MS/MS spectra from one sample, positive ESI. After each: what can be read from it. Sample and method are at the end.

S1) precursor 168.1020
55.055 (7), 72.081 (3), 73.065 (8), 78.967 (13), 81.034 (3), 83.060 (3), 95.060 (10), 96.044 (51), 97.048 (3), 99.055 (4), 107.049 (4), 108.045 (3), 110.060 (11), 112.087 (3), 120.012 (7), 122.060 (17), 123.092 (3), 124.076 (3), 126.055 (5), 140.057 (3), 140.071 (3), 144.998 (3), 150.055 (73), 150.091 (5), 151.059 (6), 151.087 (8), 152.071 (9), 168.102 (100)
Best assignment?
Tentative composition C9H14NO2+. tR 20 s.

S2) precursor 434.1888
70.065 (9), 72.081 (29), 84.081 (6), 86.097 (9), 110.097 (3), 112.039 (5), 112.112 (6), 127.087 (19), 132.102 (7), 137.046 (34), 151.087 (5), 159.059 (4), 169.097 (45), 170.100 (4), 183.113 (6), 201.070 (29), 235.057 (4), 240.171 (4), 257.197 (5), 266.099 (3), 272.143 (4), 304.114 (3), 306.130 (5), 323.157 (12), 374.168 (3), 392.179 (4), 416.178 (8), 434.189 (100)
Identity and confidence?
Likely formula C17H31N5O4S2 ([M+H]+, ion C17H32N5O4S2+). Likely class: Carboxylic acids and derivatives. Confidence 0.85. tR 24 s.
Peaks: 434.189 C17H32N5O4S2+ precursor; 416.178 C17H30N5O3S2+; 392.179 C15H30N5O3S2+; 374.168 C15H28N5O2S2+; 323.157 C12H27N4O2S2+; 306.130 C12H24N3O2S2+; 304.114 C12H22N3O2S2+; 272.143 C12H22N3O2S+; 266.099 C9H20N3O2S2+; 257.197 C12H25N4O2+; 240.171 C12H22N3O2+; 183.113 C9H15N2O2+; 169.097 C8H13N2O2+; 159.059 C6H11N2OS+; 151.087 C8H11N2O+; 132.102 C6H14NO2+; 127.087 C6H11N2O+; 112.112 C7H14N+; 112.039 C5H6NO2+; 110.097 C7H12N+; 86.097 C5H12N+; 84.081 C5H10N+; 72.081 C4H10N+; 70.065 C4H8N+

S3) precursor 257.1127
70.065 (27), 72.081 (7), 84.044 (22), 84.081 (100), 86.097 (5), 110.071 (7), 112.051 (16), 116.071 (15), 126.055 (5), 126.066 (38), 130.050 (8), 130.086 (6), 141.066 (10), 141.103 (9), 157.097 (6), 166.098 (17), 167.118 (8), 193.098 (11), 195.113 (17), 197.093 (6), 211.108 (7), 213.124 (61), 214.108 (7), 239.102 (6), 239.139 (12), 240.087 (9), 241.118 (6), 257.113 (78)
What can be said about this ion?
Tentative composition C11H17N2O5+. Confidence 0.59. tR 19 s.
Peaks: 257.113 C11H17N2O5+ precursor; 240.087 C11H14NO5+; 214.108 C10H16NO4+; 213.124 C10H17N2O3+; 211.108 C10H15N2O3+; 197.093 C9H13N2O3+; 195.113 C10H15N2O2+; 193.098 C10H13N2O2+; 167.118 C9H15N2O+; 157.097 C7H13N2O2+; 141.103 C7H13N2O+; 141.066 C6H9N2O2+; 130.086 C6H12NO2+; 130.050 C5H8NO3+; 126.055 C6H8NO2+; 116.071 C5H10NO2+; 86.097 C5H12N+; 84.081 C5H10N+; 84.044 C4H6NO+; 72.081 C4H10N+; 70.065 C4H8N+
Structure candidates for C11H16N2O5 [M+H]+, most likely first: O=C(O)C1CCCN1C(=O)C1CCCN1C(=O)O, p=0.37; other, p=0.63

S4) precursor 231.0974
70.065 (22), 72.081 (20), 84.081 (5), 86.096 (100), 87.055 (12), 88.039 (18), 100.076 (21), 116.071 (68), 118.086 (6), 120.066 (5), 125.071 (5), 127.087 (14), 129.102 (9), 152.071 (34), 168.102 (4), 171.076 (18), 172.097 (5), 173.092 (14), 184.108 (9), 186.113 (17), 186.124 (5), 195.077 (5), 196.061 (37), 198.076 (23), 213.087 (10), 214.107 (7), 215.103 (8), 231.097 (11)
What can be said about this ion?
Tentatively Aspartyl-proline, NC(CC(=O)O)C(=O)N1CCCC1C(=O)O or a related isomer (C9H14N2O5, [M+H]+). Confidence 0.52. tR 19 s.
Peaks: 231.097 C9H15N2O5+ precursor; 213.087 C9H13N2O4+; 196.061 C9H10NO4+; 195.077 C9H11N2O3+; 173.092 C7H13N2O3+; 172.097 C8H14NO3+; 171.076 C7H11N2O3+; 152.071 C8H10NO2+; 129.102 C6H13N2O+; 127.087 C6H11N2O+; 125.071 C6H9N2O+; 120.066 C4H10NO3+; 118.086 C5H12NO2+; 116.071 C5H10NO2+; 100.076 C5H10NO+; 88.039 C3H6NO2+; 87.055 C3H7N2O+; 86.096 C5H12N+; 84.081 C5H10N+; 72.081 C4H10N+; 70.065 C4H8N+
Structure candidates for C9H14N2O5 [M+H]+, most likely first: Aspartyl-proline, NC(CC(=O)O)C(=O)N1CCCC1C(=O)O, p=0.52; other, p=0.48

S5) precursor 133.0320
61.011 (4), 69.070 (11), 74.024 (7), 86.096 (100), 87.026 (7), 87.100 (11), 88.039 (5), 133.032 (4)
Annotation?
Small ions: 69.070 C5H9+. tR 19 s.

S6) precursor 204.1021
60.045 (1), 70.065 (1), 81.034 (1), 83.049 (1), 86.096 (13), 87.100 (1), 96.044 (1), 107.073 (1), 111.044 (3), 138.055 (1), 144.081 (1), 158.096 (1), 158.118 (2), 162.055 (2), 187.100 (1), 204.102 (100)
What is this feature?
Tentative composition C12H14NO2+. tR 24 s.

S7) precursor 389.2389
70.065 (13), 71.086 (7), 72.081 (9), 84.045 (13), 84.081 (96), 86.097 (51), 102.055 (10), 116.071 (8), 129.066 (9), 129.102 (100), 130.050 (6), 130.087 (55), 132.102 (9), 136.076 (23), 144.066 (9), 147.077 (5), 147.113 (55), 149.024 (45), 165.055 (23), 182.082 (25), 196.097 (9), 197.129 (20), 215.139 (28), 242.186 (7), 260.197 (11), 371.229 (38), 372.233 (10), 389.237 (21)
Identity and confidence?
Tentatively glutamylleucyllysine, CC(C)CC(NC(=O)C(N)CCC(=O)O)C(=O)NC(CCCCN)C(=O)O or a related isomer (C17H32N4O6, [M+H]+). Likely class: Polypeptides. Confidence 0.52. tR 20 s.
Peaks: 389.237 C17H33N4O6+ precursor; 371.229 C17H31N4O5+; 260.197 C12H26N3O3+; 242.186 C12H24N3O2+; 215.139 C10H19N2O3+; 197.129 C10H17N2O2+; 196.097 C10H14NO3+; 182.082 C9H12NO3+; 165.055 C9H9O3+; 149.024 C8H5O3+; 147.113 C6H15N2O2+; 147.077 C5H11N2O3+; 144.066 C6H10NO3+; 136.076 C8H10NO+; 132.102 C6H14NO2+; 130.087 C6H12NO2+; 130.050 C5H8NO3+; 129.102 C6H13N2O+; 129.066 C5H9N2O2+; 116.071 C5H10NO2+; 102.055 C4H8NO2+; 86.097 C5H12N+; 84.081 C5H10N+; 84.045 C4H6NO+; 72.081 C4H10N+; 71.086 C5H11+; 70.065 C4H8N+
Structure candidates for C17H32N4O6 [M+H]+, most likely first: glutamylleucyllysine, CC(C)CC(NC(=O)C(N)CCC(=O)O)C(=O)NC(CCCCN)C(=O)O, p=0.21; leucylglutamyllysine, CC(C)CC(N)C(=O)NC(CCC(=O)O)C(=O)NC(CCCCN)C(=O)O, p=0.09; glutamylisoleucyllysine, CCC(C)C(NC(=O)C(N)CCC(=O)O)C(=O)NC(CCCCN)C(=O)O, p=0.06; IEK, CCC(C)C(N)C(=O)NC(CCC(=O)O)C(=O)NC(CCCCN)C(=O)O, p=0.04; other, p=0.60

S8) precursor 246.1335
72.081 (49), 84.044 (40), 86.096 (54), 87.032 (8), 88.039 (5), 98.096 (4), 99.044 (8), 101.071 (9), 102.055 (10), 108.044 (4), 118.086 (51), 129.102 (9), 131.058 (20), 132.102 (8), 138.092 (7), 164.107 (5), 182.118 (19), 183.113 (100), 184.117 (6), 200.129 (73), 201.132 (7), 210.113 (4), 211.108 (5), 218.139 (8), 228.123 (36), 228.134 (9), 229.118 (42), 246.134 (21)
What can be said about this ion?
Composition C11H20NO5+; not identified further. Likely class: Carboxylic acids and derivatives. Confidence 0.95. tR 23 s.
Peaks: 246.134 C11H20NO5+ precursor; 228.123 C11H18NO4+; 218.139 C10H20NO4+; 210.113 C11H16NO3+; 200.129 C10H18NO3+; 182.118 C10H16NO2+; 164.107 C10H14NO+; 138.092 C8H12NO+; 132.102 C6H14NO2+; 118.086 C5H12NO2+; 108.044 C6H6NO+; 102.055 C4H8NO2+; 99.044 C5H7O2+; 98.096 C6H12N+; 88.039 C3H6NO2+; 86.096 C5H12N+; 84.044 C4H6NO+; 72.081 C4H10N+

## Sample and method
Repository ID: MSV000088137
